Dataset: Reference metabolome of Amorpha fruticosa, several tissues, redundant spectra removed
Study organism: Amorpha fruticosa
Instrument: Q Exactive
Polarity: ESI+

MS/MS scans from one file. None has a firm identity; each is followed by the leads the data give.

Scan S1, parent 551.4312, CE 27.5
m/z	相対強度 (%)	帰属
55.0551	18.4	C4H7+
57.0708	38.3	C4H9+
67.0551	33.6	C5H7+
69.0707	15.0	C5H9+
71.0864	32.6	C5H11+
79.0550	15.9	C6H7+
81.0342	40.2	C5H5O+
81.0706	33.3	C6H9+
83.0862	26.4	C6H11+
85.0291	21.9	C4H5O2+
85.1018	16.4	C6H13+
91.0549	22.1	C7H7+
93.0705	11.6	C7H9+
95.0498	15.7	C6H7O+
95.0861	29.3	C7H11+
105.0703	16.9	C8H9+
109.1017	12.4	C8H13+
119.0859	15.9	C9H11+
175.1119	11.9	C12H15O+
193.1224	43.8	C12H17O2+
211.1329	44.6	C12H19O3+
551.4309	100.0	C33H59O6+ precursor
Ion formula probably C33H59O6+.

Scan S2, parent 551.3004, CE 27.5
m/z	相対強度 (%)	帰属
67.0551	4.0	C5H7+
81.0704	4.0	C6H9+
91.0547	9.6	C7H7+
93.0706	5.6	C7H9+
95.0499	9.6	C6H7O+
95.0860	5.8	C7H11+
107.0860	5.1	C8H11+
119.0498	4.7	C8H7O+
131.0861	6.6	C10H11+
135.0807	4.3	C9H11O+
137.0598	11.5	C8H9O2+
149.0963	5.5	C10H13O+
177.0909	7.3	C11H13O2+
203.0703	41.3	C12H11O3+
239.0335	7.6
243.1018	40.7	C15H15O3+
271.0602	9.0	C15H11O5+
299.0550	48.7	C16H11O6+
314.0789	23.7	C17H14O6+•
325.1436	19.5	C20H21O4+
329.1020	100.0	C18H17O6+
Ion formula probably C33H43O7+.

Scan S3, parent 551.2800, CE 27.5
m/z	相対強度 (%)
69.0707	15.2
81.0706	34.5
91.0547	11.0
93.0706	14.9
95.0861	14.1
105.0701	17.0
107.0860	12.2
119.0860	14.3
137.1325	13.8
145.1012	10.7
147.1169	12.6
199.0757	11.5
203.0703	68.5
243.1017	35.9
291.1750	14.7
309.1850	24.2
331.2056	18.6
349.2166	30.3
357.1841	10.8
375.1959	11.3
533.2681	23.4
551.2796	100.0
By mass alone: 147.1169 C11H15+, 145.1012 C11H13+, 137.1325 C10H17+, 119.0860 C9H11+, 107.0860 C8H11+, 105.0701 C8H9+, 95.0861 C7H11+, 91.0547 C7H7+. Often a marker: 91.0547 (benzyl or tropylium); isomers are possible.

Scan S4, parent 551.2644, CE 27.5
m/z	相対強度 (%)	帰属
67.0551	13.1	C5H7+
69.0707	8.7	C5H9+
81.0342	8.1	C5H5O+
81.0707	5.6	C6H9+
91.0549	7.3	C7H7+
93.0704	5.8	C7H9+
105.0704	5.8	C8H9+
107.0860	7.0	C8H11+
109.0288	9.2	C6H5O2+
109.0653	7.5	C7H9O+
109.1016	25.8	C8H13+
129.0698	4.9	C10H9+
135.1168	5.9	C10H15+
143.0857	4.9	C11H11+
147.0806	10.0	C10H11O+
161.0235	6.8	C9H5O3+
161.0599	8.5	C10H9O2+
183.0804	6.9	C13H11O+
203.0704	100.0	C12H11O3+
243.1019	14.8	C15H15O3+
299.1639	8.0	C19H23O3+
551.2640	13.5	C32H39O8+ precursor
Ion C32H39O8+, likely [M+H]+ of C32H38O8; structure open.

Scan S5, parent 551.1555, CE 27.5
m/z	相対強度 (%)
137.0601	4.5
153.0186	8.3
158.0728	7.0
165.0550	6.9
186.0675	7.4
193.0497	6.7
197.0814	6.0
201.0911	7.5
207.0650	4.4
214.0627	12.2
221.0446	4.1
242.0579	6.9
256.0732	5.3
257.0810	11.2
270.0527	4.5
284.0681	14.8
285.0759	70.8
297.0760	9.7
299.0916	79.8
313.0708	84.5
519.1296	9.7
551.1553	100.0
Losses from the precursor: CH4O to 519.1296. Tentative formulas, best first: C29H27O11+ 0.82. The first would be C29H26O11 as [M+H]+. Under C29H27O11+: assigned ions: 519.1296 C28H23O10+, 313.0708 C17H13O6+, 299.0916 C17H15O5+, 297.0760 C17H13O5+, 285.0759 C16H13O5+, 257.0810 C15H13O4+, 221.0446 C11H9O5+, 207.0650 C11H11O4+, 201.0911 C13H13O2+, 197.0814 C10H13O4+, 193.0497 C10H9O4+, 165.0550 C9H9O3+, 153.0186 C7H5O4+, 137.0601 C8H9O2+.

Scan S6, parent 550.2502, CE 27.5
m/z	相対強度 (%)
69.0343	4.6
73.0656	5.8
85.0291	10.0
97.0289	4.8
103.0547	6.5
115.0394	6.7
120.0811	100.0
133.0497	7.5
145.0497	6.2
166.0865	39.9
Tentative formulas, best first: C24H40NO13+ 0.83. The first would be C24H36O13 as [M+NH4]+. Under C24H40NO13+: main product ions: 166.0865 C9H12NO2+, 145.0497 C6H9O4+, 133.0497 C5H9O4+, 115.0394 C5H7O3+, 103.0547 C8H7+, 97.0289 C5H5O2+, 85.0291 C4H5O2+, 73.0656 C4H9O+, 69.0343 C4H5O+.

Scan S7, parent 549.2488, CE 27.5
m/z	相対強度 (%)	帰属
69.0345	13.1	C4H5O+
91.0547	12.1	C7H7+
93.0706	10.0	C7H9+
105.0704	10.3	C8H9+
119.0495	9.1	C8H7O+
131.0857	9.1	C10H11+
145.0650	18.1	C10H9O+
177.0547	21.0	C10H9O3+
189.1273	11.7	C13H17O+
191.0320	12.4
201.1274	9.6	C14H17O+
203.0704	100.0	C12H11O3+
241.0853	12.2	C15H13O3+
243.1021	30.2	C15H15O3+
269.0814	11.3	C16H13O4+
301.1073	11.5	C17H17O5+
347.1849	20.7	C20H27O5+
397.0897	20.5
499.2119	21.4	C31H31O6+
513.2258	11.6
517.2220	30.9	C31H33O7+
531.2396	23.2	C32H35O7+
Ion formula probably C32H37O8+.

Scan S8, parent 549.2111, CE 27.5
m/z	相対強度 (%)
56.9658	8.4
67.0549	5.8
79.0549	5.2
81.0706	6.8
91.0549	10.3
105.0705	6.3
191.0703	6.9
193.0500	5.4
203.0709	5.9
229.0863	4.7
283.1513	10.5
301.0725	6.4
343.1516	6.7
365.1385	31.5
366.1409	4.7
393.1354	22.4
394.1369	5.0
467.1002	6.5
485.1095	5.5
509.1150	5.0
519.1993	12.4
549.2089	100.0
By mass alone: 105.0705 C8H9+.

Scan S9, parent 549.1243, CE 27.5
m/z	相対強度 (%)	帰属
152.0105	7.5
153.0184	4.3	C7H5O4+
241.0494	6.4	C14H9O4+
269.0444	5.7	C15H9O5+
286.0472	13.2	C15H10O6+•
301.0706	100.0	C16H13O6+
Tentatively COc1ccc(-c2coc3cc(OC4OC(COC(=O)CC(=O)O)C(O)C(O)C4O)cc(O)c3c2=O)cc1O or a related isomer (C25H24O14, [M+H]+). Class: Isoflavonoids.

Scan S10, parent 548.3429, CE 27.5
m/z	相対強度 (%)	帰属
55.0551	17.5	C4H7+
57.0343	15.5	C3H5O+
67.0552	40.4	C5H7+
79.0551	36.8	C6H7+
81.0705	59.2	C6H9+
91.0548	37.0	C7H7+
93.0704	63.8	C7H9+
95.0860	42.4	C7H11+
105.0703	38.5	C8H9+
107.0860	36.5	C8H11+
119.0858	28.5	C9H11+
121.1014	23.7	C9H13+
131.0857	15.7	C10H11+
133.1013	30.5	C10H13+
135.1169	23.3	C10H15+
145.1011	17.7	C11H13+
147.1167	21.9	C11H15+
159.1170	18.2	C12H15+
241.1954	17.5	C18H25+
259.2060	43.1	C18H27O+
277.2165	32.5	C18H29O2+
351.2529	100.0	C21H35O4+
A weak lead: MGMG 18:3;O, C27H46O10, [M+NH4]+.

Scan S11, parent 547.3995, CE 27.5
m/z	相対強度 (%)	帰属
55.0551	49.7	C4H7+
67.0551	94.0	C5H7+
69.0707	45.4	C5H9+
79.0549	49.5	C6H7+
81.0342	58.2	C5H5O+
81.0706	100.0	C6H9+
83.0862	37.8	C6H11+
91.0549	46.9	C7H7+
93.0705	50.7	C7H9+
95.0497	42.1	C6H7O+
95.0861	63.4	C7H11+
97.1017	28.4	C7H13+
105.0703	48.0	C8H9+
107.0860	34.8	C8H11+
109.1016	33.4	C8H13+
119.0858	33.7	C9H11+
193.1226	24.0	C12H17O2+
267.1591	51.4	C15H23O4+
337.2739	47.8	C21H37O3+
455.3527	27.0	C30H47O3+
529.3890	82.3	C33H53O5+
547.3998	89.7	C33H55O6+ precursor
Ion formula probably C33H55O6+.

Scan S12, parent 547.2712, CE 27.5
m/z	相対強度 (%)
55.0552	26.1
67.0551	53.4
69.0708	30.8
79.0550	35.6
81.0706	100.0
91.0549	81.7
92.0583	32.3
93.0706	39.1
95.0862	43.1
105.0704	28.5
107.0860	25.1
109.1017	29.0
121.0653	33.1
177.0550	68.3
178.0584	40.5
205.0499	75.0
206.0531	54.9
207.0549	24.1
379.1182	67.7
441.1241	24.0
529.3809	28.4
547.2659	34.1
By mass alone: 121.0653 C8H9O+, 109.1017 C8H13+, 107.0860 C8H11+, 105.0704 C8H9+.

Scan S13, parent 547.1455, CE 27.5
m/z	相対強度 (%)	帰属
121.0287	39.3	C7H5O2+
203.0340	18.8	C11H7O4+
295.0602	66.4	C17H11O5+
307.0603	38.4	C18H11O5+
321.0758	45.1	C19H13O5+
325.0707	46.8	C18H13O6+
333.0758	24.3	C20H13O5+
335.0912	22.2	C20H15O5+
337.0706	30.7	C19H13O6+
349.0706	46.7	C20H13O6+
351.0863	27.4	C20H15O6+
361.0703	28.9
363.0862	26.3	C21H15O6+
379.0812	65.9	C21H15O7+
391.0813	55.7
409.0919	78.1	C22H17O8+
427.1028	100.0	C22H19O9+
481.1132	37.1	C25H21O10+
493.1130	17.2	C26H21O10+
499.1238	18.9	C25H23O11+
511.1239	77.9	C26H23O11+
529.1343	30.6	C26H25O12+
[M+H-H2O]+ of C26H28O14; probably Schaftoside, O=c1cc(-c2ccc(O)cc2)oc2c(C3OCC(O)C(O)C3O)c(O)c(C3OC(CO)C(O)C(O)C3O)c(O)c12 or a near isomer. Class: Flavonoids.
Candidates for C26H28O14 [M+H-H2O]+, with the chance of each: Schaftoside, O=c1cc(-c2ccc(O)cc2)oc2c(C3OCC(O)C(O)C3O)c(O)c(C3OC(CO)C(O)C(O)C3O)c(O)c12: 0.28; Isoschaftoside, O=c1cc(-c2ccc(O)cc2)oc2c(C3OC(CO)C(O)C(O)C3O)c(O)c(C3OCC(O)C(O)C3O)c(O)c12: 0.20; O=c1cc(-c2ccc(O)cc2)oc2c(C3OC(CO)C(O)C(O)C3O)c(O)c(C3OC(CO)C(O)C3O)c(O)c12: 0.05; Apigenin 6-C-glucoside 8-C-arabinoside, O=c1cc(-c2ccc(O)cc2)oc2c(C3OC(CO)C(O)C3O)c(O)c(C3OC(CO)C(O)C(O)C3O)c(O)c12: 0.04; not listed: 0.43

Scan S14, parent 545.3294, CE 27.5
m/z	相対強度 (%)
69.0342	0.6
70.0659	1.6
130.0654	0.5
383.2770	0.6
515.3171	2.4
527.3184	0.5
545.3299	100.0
Losses from the precursor: H2O to 527.3184, C6H10O5 to 383.2770. By mass alone: 130.0654 C9H8N+. Often a marker: 130.0654 (indole methylene); isomers are possible.

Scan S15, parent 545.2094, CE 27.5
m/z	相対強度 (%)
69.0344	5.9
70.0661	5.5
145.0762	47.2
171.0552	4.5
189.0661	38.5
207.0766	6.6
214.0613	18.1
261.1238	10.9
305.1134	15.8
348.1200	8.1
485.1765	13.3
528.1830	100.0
Losses from the precursor: NH3 to 528.1830. Tentative formulas, best first: C22H33N4O12+ 0.54; C19H33F3N6O7P+ 0.45. Under C22H33N4O12+: peaks explained: 528.1830 C22H30N3O12+, 485.1765 C21H29N2O11+, 348.1200 C16H18N3O6+, 305.1134 C15H17N2O5+, 261.1238 C14H17N2O3+, 214.0613 C11H8N3O2+, 207.0766 C10H11N2O3+, 189.0661 C10H9N2O2+, 171.0552 C10H7N2O+, 145.0762 C9H9N2+, 70.0661 C4H8N+, 69.0344 C4H5O+.

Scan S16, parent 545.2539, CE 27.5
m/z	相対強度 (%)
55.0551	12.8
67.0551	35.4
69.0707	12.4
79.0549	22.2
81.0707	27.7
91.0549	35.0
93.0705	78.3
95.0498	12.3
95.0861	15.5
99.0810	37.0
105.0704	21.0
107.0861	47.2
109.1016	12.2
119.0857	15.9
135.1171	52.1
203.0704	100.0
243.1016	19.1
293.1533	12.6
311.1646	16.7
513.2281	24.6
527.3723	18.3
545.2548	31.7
Losses from the precursor: CH4O to 513.2281. By mass alone: 135.1171 C10H15+, 119.0857 C9H11+, 109.1016 C8H13+, 107.0861 C8H11+, 105.0704 C8H9+, 99.0810 C6H11O+, 95.0861 C7H11+.

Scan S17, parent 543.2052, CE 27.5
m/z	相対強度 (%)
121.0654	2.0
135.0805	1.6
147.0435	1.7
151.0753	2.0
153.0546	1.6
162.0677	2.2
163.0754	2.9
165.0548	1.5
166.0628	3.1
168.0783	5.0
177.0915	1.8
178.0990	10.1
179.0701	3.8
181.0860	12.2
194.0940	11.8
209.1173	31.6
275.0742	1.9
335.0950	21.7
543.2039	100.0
By mass alone: 153.0546 C8H9O3+, 135.0805 C9H11O+, 121.0654 C8H9O+. Tentative formulas, best first: C23H36NaO13+ 0.48; C29H35O8S+ 0.40.

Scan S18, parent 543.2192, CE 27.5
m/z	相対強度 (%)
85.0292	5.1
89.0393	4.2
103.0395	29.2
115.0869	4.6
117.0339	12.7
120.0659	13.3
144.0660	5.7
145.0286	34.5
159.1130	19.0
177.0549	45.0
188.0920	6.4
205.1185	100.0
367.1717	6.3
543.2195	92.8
Tentative formulas, best first: C24H35N2O12+ 0.66. Under C24H35N2O12+: peaks explained: 367.1717 C14H27N2O9+, 205.1185 C8H17N2O4+, 188.0920 C8H14NO4+, 177.0549 C10H9O3+, 159.1130 C7H15N2O2+, 145.0286 C9H5O2+, 144.0660 C6H10NO3+, 120.0659 C4H10NO3+, 117.0339 C8H5O+, 115.0869 C5H11N2O+, 103.0395 C4H7O3+, 89.0393 C7H5+, 85.0292 C4H5O2+.

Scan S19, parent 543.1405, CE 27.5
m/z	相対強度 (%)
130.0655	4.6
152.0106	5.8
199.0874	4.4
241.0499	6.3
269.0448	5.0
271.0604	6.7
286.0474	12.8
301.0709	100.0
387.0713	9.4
Tentative formulas, best first: C29H23N2O9+ 0.40.

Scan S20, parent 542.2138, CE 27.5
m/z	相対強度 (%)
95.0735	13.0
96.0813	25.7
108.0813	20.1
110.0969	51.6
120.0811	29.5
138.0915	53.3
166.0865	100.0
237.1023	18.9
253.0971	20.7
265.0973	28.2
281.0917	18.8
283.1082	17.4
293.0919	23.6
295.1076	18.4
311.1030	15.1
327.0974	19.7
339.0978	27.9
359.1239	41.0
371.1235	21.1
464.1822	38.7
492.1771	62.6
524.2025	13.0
Losses from the precursor: H2O to 524.2025. Tentative formulas, best first: C27H32N3O9+ 0.68. The first would be C27H31N3O9 as [M+H]+. Under C27H32N3O9+: fragment formulas: 524.2025 C27H30N3O8+, 492.1771 C26H26N3O7+, 464.1822 C25H26N3O6+, 371.1235 C19H19N2O6+, 359.1239 C18H19N2O6+, 339.0978 C18H15N2O5+, 327.0974 C17H15N2O5+, 311.1030 C17H15N2O4+, 295.1076 C17H15N2O3+, 293.0919 C17H13N2O3+, 283.1082 C16H15N2O3+, 281.0917 C16H13N2O3+, 265.0973 C16H13N2O2+, 253.0971 C15H13N2O2+, 237.1023 C15H13N2O+, 166.0865 C9H12NO2+, 138.0915 C8H12NO+, 120.0811 C8H10N+, 110.0969 C7H12N+, 108.0813 C7H10N+, 96.0813 C6H10N+.

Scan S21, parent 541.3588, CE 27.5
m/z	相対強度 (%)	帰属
55.0550	25.0	C4H7+
67.0552	42.7	C5H7+
69.0707	58.7	C5H9+
81.0706	100.0	C6H9+
85.0290	24.2	C4H5O2+
85.0654	48.4	C5H9O+
93.0704	59.7	C7H9+
95.0862	79.0	C7H11+
107.0861	57.9	C8H11+
109.1016	61.5	C8H13+
111.0809	20.1	C7H11O+
119.0856	23.6	C9H11+
121.1015	44.2	C9H13+
123.1173	40.2	C9H15+
135.1172	24.8	C10H15+
139.1119	21.8	C9H15O+
149.1327	27.5	C11H17+
167.1434	34.3	C11H19O+
171.1380	37.5	C10H19O2+
289.2519	23.0
307.2633	46.4
325.2745	34.9
Ion formula probably C26H53O11+.

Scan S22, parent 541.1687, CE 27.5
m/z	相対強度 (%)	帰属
55.0548	1.7	C4H7+
67.0550	2.5	C5H7+
79.0549	2.3	C6H7+
81.0343	2.0	C5H5O+
81.0706	3.0	C6H9+
85.0291	2.3	C4H5O2+
91.0547	1.8	C7H7+
93.0705	2.5	C7H9+
95.0860	2.6	C7H11+
105.0702	2.9	C8H9+
107.0860	1.7	C8H11+
119.0860	1.7	C9H11+
133.1012	2.0	C10H13+
145.1012	1.8	C11H13+
151.0394	1.8	C8H7O3+
227.0533	2.9	C8H12NaO6+
271.0421	8.6	C9H12NaO8+
293.1148	10.7	C17H18NaO3+
379.1179	2.6	C22H19O6+
455.1655	4.9
497.1785	32.9	C25H30NaO9+
541.1685	100.0	C26H30NaO11+ precursor
Ion C26H30NaO11+, likely [M+Na]+ of C26H30O11; structure open.
